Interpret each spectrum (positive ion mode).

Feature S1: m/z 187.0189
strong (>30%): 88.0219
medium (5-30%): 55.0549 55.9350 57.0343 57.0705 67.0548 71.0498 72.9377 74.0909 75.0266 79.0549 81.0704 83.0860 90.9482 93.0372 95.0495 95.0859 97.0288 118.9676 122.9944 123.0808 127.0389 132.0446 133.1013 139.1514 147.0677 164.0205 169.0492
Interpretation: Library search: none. No formula scored well. Fragments with one fitting formula: 97.0288 C5H5O2+, 95.0495 C6H7O+, 71.0498 C4H7O+, 67.0548 C5H7+, 57.0343 C3H5O+, 55.0549 C4H7+. Elutes at 2.0 min.

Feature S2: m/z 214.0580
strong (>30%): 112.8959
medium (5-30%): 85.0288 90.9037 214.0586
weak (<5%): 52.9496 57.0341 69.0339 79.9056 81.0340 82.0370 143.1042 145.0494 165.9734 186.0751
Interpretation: Ion formula C6H13KN3O3+; adduct and structure open. This ion alone may not settle the call. Some main peaks are unassigned, so the spectrum may be mixed. Elutes at 2.0 min.

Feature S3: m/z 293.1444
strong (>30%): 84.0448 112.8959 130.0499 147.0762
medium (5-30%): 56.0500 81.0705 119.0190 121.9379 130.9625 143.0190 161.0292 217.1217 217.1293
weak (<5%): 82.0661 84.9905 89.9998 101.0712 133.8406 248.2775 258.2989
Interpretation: Ion formula probably C10H21N4O6+. This ion alone may not settle the call. Elutes at 1.9 min.
Fragment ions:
  56.0500: C3H6N+
  81.0705: C6H9+
  82.0661: C5H8N+
  84.0448: C4H6NO+
  130.0499: C5H8NO3+
  147.0762: C5H11N2O3+
  217.1293: C8H17N4O3+ loss of C2H4O3

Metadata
Species: Arabidopsis thaliana
MS platform: Q Exactive
Material: leaves
Genotype: wild type (Col)
Setting: far-red enriched light
Treatment: wounding
Time: 1 h after wounding
Extract: methanol-water (1:1)
Method: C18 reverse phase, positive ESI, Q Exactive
Dataset: Athaliana WT mutant 0-6h positive mode
MassIVE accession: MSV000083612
